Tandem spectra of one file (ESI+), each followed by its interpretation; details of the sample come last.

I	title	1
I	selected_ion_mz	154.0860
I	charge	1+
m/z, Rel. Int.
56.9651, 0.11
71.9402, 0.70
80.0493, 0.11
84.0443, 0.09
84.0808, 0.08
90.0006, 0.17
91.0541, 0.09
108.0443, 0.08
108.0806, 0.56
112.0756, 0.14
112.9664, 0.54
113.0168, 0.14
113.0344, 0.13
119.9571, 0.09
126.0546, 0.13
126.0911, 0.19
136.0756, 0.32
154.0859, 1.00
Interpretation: The ion is C8H12NO2+. RT 5.9 min.

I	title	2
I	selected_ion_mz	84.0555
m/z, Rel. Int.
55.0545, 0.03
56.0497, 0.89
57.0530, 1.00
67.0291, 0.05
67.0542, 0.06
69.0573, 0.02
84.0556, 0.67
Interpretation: Fragments with one fitting formula: 67.0542 C5H7+, 56.0497 C3H6N+. RT 5.3 min.

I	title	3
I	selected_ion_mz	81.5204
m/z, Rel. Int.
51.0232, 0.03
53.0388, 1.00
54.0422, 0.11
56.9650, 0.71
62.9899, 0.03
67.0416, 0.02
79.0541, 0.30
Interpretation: Unknown. RT 7.5 min.

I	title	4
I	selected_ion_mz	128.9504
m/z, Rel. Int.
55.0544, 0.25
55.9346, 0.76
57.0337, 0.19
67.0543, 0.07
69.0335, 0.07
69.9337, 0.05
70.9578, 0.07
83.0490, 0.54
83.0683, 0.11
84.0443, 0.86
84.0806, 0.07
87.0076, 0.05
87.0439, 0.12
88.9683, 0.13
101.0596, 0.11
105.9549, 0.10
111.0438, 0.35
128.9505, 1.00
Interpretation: Tentative composition C2H3Cl2O2+. This scan alone may not settle the call. RT 6.4 min.

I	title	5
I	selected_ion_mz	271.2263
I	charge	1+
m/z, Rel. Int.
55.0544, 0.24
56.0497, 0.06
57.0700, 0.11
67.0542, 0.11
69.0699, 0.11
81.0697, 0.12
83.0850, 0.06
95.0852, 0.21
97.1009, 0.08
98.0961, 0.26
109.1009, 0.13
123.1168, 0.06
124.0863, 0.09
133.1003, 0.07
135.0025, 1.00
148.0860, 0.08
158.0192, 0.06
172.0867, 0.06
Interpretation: Tentative composition C16H31O3+. The call may need more than this one scan. RT 4.2 min.

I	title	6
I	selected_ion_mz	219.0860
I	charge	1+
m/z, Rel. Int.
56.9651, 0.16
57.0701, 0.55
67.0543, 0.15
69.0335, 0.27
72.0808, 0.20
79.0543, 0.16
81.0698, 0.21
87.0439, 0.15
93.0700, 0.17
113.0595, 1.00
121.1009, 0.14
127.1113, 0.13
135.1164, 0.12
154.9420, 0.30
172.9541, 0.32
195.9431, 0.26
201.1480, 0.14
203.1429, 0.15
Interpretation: Tentative composition C9H15O6+. (p = 0.69). RT 6.7 min.
Peak assignments: m/z 57.0701 C4H9+; m/z 67.0543 C5H7+; m/z 69.0335 C4H5O+; m/z 79.0543 C6H7+; m/z 81.0698 C6H9+; m/z 87.0439 C4H7O2+; m/z 93.0700 C7H9+; m/z 113.0595 C6H9O2+

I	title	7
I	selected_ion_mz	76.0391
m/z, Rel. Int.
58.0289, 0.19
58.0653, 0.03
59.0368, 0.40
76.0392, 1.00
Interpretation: Ion C2H6NO2+, likely [M+H]+ of C2H5NO2; structure open. (p = 0.99). RT 4.3 min.
Ranked candidates for C2H5NO2 [M+H]+: 22% aci-nitroethane, CC=[N+]([O-])O; 11% Acetohydroxamic acid, CC(=O)NO; 4% N-hydroxy-N-methylformamide, CN(O)C=O; 3% N-methoxymethanimine oxide, C=[N+]([O-])OC; 60% other
Peak assignments: m/z 58.0289 C2H4NO+; m/z 76.0392 C2H6NO2+ (precursor)

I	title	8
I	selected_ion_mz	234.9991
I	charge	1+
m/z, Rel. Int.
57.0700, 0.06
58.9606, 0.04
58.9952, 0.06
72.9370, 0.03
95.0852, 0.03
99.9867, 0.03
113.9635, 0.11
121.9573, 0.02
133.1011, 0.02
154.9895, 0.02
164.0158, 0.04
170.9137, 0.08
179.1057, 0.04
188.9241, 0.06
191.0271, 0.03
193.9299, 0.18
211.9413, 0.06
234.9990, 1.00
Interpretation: Ion C10H7N2OS2+, likely [M+H]+ of C10H6N2OS2; structure open. RT 5.8 min.

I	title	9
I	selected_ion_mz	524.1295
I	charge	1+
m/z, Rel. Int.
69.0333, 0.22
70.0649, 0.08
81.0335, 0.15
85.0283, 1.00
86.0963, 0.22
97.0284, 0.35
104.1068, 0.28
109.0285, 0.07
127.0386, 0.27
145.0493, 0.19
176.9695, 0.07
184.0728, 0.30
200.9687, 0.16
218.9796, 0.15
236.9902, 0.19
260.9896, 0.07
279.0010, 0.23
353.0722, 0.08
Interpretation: Fragments with one fitting formula: 145.0493 C6H9O4+, 127.0386 C6H7O3+, 109.0285 C6H5O2+, 104.1068 C5H14NO+, 97.0284 C5H5O2+, 86.0963 C5H12N+, 85.0283 C4H5O2+, 81.0335 C5H5O+, 70.0649 C4H8N+, 69.0333 C4H5O+. RT 5.7 min.

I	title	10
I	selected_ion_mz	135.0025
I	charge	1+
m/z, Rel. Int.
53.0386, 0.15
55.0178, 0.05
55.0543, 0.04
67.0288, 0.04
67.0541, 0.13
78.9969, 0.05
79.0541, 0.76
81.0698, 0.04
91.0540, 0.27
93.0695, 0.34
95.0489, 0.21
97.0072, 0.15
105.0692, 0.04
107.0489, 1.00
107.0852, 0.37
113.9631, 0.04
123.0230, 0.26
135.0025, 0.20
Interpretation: Unknown. RT 6.6 min.

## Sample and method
Organism or sample type: Mus musculus
MS platform: Q Exactive
Material: stomach tissue
Method: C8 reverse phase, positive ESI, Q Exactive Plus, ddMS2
Data set: Mice GIMap Stomach Positive
